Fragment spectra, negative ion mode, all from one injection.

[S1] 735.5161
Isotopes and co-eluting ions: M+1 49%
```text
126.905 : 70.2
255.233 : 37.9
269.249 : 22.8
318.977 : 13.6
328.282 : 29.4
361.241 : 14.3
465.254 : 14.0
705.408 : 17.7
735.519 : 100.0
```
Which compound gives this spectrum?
Tentative composition C39H76O10P-. This scan alone may not settle the call. It comes off at 667 s.

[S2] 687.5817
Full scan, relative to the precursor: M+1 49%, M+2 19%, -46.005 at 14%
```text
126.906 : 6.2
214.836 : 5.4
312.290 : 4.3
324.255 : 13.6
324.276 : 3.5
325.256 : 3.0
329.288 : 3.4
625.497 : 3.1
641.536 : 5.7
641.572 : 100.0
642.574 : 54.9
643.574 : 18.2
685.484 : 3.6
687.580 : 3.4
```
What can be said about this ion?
Reads as inorganic or metal-containing ion. Confidence 0.80. It comes off at 668 s.

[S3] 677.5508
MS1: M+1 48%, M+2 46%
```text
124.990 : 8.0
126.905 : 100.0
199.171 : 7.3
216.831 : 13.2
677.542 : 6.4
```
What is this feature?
Reads as inorganic or metal-containing ion. This scan alone may not settle the call. Confidence 0.78. It comes off at 668 s.

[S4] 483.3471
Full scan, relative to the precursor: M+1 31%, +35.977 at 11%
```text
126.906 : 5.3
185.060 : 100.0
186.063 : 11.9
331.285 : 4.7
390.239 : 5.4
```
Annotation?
Likely formula C31H48O4 ([M-H]-, ion C31H47O4-). Class: Prenol lipids. This scan alone may not settle the call. Confidence 0.79. It comes off at 671 s.
Annotated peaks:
- 185.060 = C12H9O2-
- 331.285 = C19H39O4-

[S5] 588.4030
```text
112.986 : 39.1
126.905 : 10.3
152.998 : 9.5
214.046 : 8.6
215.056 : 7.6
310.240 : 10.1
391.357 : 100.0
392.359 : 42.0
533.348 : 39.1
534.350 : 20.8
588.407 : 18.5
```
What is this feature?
A weak lead: LPE 26:2, C31H60NO7P, [M-H]-. Confidence 0.64. The spectrum may be mixed. It comes off at 671 s.
Annotated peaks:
- 310.240 = C18H32NO3-
- 391.357 = C26H47O2-
- 534.350 = C31H51O5P-•
- 588.407 = precursor

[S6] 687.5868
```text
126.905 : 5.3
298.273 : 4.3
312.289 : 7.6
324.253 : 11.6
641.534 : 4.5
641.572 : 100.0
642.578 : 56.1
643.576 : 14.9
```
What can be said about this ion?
Reads as inorganic or metal-containing ion. Confidence 0.80. It comes off at 671 s.

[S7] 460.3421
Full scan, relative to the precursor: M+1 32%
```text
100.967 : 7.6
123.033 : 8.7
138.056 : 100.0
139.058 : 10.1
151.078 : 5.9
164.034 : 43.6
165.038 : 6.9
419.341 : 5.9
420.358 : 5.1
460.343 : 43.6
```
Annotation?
Ion formula C28H46NO4-; adduct and structure open. This scan alone may not settle the call. Confidence 0.92. It comes off at 675 s.
Structure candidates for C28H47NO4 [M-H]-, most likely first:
- CC(=CCOC(=O)CCC1=C(C)C(O)=NC1=O)CCCC(C)CCCC(C)CCCC(C)C, p=0.22
- none of these, p=0.78
Annotated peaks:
- 138.056 = C7H8NO2-
- 460.343 = precursor

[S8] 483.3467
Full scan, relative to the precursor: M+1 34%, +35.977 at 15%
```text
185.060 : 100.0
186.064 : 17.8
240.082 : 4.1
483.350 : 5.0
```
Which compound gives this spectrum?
Likely formula C31H48O4 ([M-H]-, ion C31H47O4-). Class: Prenol lipids. Confidence 0.82. It comes off at 676 s.
Structure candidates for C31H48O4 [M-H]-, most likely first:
- CC1=C(CC(O)C(C)(O)CCCC(C)CCCC(C)CCCC(C)C)C(=O)c2ccccc2C1=O (in silico), p=0.13
- CC1=C(CC(OO)C(C)CCCC(C)CCCC(C)CCCC(C)C)C(=O)c2ccccc2C1=O, p=0.04
- none of these, p=0.83
Annotated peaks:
- 185.060 = C12H9O2-
- 483.350 = precursor

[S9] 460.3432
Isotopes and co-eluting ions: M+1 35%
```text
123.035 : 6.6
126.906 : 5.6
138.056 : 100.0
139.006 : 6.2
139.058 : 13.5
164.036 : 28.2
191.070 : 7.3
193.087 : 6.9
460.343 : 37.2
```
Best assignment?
Tentative composition C28H46NO4-. Confidence 0.54. It comes off at 679 s.
Structure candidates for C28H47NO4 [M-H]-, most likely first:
- CC(=CCOC(=O)CCC1=C(C)C(O)=NC1=O)CCCC(C)CCCC(C)CCCC(C)C, p=0.45
- none of these, p=0.55
Annotated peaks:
- 138.056 = C7H8NO2-
- 164.036 = C8H6NO3-
- 193.087 = C11H13O3-
- 460.343 = precursor

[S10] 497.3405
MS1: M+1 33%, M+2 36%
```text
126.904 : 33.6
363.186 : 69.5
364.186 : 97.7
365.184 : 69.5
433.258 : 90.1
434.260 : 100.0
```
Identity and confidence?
Tentative composition C29H50ClO4-. Another ion of the same compound would help confirm this. Much of the strong signal is not assigned to this ion. It comes off at 688 s.

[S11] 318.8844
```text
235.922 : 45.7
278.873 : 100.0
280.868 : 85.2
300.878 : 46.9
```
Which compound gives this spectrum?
Reads as inorganic or metal-containing ion. Confidence 0.80. It comes off at 693 s.

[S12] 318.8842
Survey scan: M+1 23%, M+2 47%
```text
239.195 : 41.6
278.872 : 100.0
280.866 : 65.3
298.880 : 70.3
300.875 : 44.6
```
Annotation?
Reads as inorganic or metal-containing ion. Confidence 0.80. It comes off at 694 s.

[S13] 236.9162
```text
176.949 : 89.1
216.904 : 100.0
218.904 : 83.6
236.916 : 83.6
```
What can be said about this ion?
Reads as inorganic or metal-containing ion. This scan alone may not settle the call. Confidence 0.78. It comes off at 708 s.

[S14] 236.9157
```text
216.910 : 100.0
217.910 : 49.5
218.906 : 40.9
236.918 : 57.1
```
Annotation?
Reads as inorganic or metal-containing ion. This scan alone may not settle the call. Confidence 0.78. It comes off at 709 s.

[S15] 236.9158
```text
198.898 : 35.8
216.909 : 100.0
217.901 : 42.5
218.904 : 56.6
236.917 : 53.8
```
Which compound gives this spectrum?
Reads as inorganic or metal-containing ion. This scan alone may not settle the call. Confidence 0.78. It comes off at 710 s.

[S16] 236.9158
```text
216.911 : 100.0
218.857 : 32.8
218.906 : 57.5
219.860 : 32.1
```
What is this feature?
Reads as inorganic or metal-containing ion. Confidence 0.80. It comes off at 712 s.

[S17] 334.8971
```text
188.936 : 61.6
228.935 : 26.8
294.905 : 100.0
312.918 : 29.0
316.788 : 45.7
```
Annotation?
Reads as inorganic or metal-containing ion. Confidence 0.80. It comes off at 724 s.

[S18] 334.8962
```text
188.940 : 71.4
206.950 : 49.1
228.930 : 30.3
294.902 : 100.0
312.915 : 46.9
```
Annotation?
Reads as inorganic or metal-containing ion. Confidence 0.80. It comes off at 725 s.

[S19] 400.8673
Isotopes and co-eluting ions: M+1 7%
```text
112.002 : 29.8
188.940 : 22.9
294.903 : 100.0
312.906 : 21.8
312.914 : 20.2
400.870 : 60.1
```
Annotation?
Reads as inorganic or metal-containing ion. Confidence 0.80. It comes off at 727 s.

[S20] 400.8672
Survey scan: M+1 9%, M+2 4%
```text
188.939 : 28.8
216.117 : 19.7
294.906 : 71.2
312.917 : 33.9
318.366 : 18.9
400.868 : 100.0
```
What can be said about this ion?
Reads as inorganic or metal-containing ion. This scan alone may not settle the call. Confidence 0.78. It comes off at 731 s.

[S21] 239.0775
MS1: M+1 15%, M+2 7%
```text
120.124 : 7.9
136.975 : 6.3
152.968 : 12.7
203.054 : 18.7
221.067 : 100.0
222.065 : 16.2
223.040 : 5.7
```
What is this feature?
Likely formula C8H16O8 ([M-H]-, ion C8H15O8-). This scan alone may not settle the call. Confidence 0.77. It comes off at 820 s.
Structure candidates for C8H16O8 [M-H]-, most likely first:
- 3,4,5,6,7,8-hexahydroxyoctanoic acid, O=C(O)CC(O)C(O)C(O)C(O)C(O)CO, p=0.05
- cyclooctane-1,2,3,4,5,6,7,8-octol, OC1C(O)C(O)C(O)C(O)C(O)C(O)C1O, p=0.05
- 2,4,5,6,7,8-hexahydroxyoctanoic acid, O=C(O)C(O)CC(O)C(O)C(O)C(O)CO (in silico), p=0.03
- none of these, p=0.87
Annotated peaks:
- 152.968 = C2HO8-
- 221.067 = C8H13O7-

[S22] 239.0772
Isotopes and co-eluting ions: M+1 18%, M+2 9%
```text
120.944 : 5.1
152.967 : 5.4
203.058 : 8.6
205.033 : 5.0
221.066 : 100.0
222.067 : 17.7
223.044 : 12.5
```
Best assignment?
Likely formula C8H16O8 ([M-H]-, ion C8H15O8-). This scan alone may not settle the call. Confidence 0.78. It comes off at 821 s.
Annotated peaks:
- 152.967 = C2HO8-
- 221.066 = C8H13O7-

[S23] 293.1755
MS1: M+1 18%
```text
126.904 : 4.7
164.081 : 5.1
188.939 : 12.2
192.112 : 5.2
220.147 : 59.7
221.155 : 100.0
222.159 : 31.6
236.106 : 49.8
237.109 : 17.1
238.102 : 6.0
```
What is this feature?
[M-H]- of C17H26O4; a weak lead is CC(C)(C)C1=CC(O)(CCC(=O)O)C=C(C(C)(C)C)C1=O or something close to it. Confidence 0.50. It comes off at 823 s.
Structure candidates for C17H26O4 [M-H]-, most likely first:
- CC(C)(C)C1=CC(O)(CCC(=O)O)C=C(C(C)(C)C)C1=O, p=0.33
- 2-(3,5-ditert-butyl-4-hydroxyphenoxy)propanoic acid, CC(Oc1cc(C(C)(C)C)c(O)c(C(C)(C)C)c1)C(=O)O, p=0.10
- none of these, p=0.57
Annotated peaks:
- 220.147 = C14H20O2-•
- 221.155 = C14H21O2-
- 236.106 = C13H16O4-•

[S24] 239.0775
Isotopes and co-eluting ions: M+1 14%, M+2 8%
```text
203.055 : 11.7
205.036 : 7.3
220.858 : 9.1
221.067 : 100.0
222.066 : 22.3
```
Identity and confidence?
Likely formula C8H16O8 ([M-H]-, ion C8H15O8-). This scan alone may not settle the call. Confidence 0.78. It comes off at 824 s.
Annotated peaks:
- 205.036 = C7H9O7-
- 221.067 = C8H13O7-

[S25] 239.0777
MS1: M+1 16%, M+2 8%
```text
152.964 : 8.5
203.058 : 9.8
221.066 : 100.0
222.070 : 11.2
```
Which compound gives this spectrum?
Likely formula C8H16O8 ([M-H]-, ion C8H15O8-). This scan alone may not settle the call. Confidence 0.77. It comes off at 825 s.
Structure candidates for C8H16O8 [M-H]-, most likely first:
- 3,4,5,6,7,8-hexahydroxyoctanoic acid, O=C(O)CC(O)C(O)C(O)C(O)C(O)CO, p=0.05
- cyclooctane-1,2,3,4,5,6,7,8-octol, OC1C(O)C(O)C(O)C(O)C(O)C(O)C1O, p=0.05
- 2,4,5,6,7,8-hexahydroxyoctanoic acid, O=C(O)C(O)CC(O)C(O)C(O)C(O)CO (in silico), p=0.03
- none of these, p=0.87
Annotated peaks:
- 221.066 = C8H13O7-

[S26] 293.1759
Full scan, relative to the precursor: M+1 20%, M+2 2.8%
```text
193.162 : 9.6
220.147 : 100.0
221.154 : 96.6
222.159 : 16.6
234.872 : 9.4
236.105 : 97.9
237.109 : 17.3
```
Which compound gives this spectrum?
[M-H]- of C17H26O4; a weak lead is CC(C)(C)C1=CC(O)(CCC(=O)O)C=C(C(C)(C)C)C1=O or something close to it. Confidence 0.51. It comes off at 826 s.
Structure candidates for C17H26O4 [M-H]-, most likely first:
- CC(C)(C)C1=CC(O)(CCC(=O)O)C=C(C(C)(C)C)C1=O, p=0.33
- 2-(3,5-ditert-butyl-4-hydroxyphenoxy)propanoic acid, CC(Oc1cc(C(C)(C)C)c(O)c(C(C)(C)C)c1)C(=O)O, p=0.10
- none of these, p=0.57
Annotated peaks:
- 220.147 = C14H20O2-•
- 221.154 = C14H21O2-
- 236.105 = C13H16O4-•

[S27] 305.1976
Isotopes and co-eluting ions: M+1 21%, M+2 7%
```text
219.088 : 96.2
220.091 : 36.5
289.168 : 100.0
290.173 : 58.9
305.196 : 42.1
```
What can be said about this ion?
Tentative composition C15H29O6-. This scan alone may not settle the call. Confidence 0.82. It comes off at 852 s.
Structure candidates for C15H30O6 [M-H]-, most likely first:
- CCCCCCCCCOC1OC(CO)C(O)C(O)C1O, p=0.10
- none of these, p=0.90
Annotated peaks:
- 219.088 = C9H15O6-
- 305.196 = precursor

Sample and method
Species: Asparagopsis taxiformis
Instrument: Bruker timsTOF
Extract: crude extract
Material: gametophyte thalli
Time: Summer
Sampling year: 2021
Sample: sample source: sample
Study: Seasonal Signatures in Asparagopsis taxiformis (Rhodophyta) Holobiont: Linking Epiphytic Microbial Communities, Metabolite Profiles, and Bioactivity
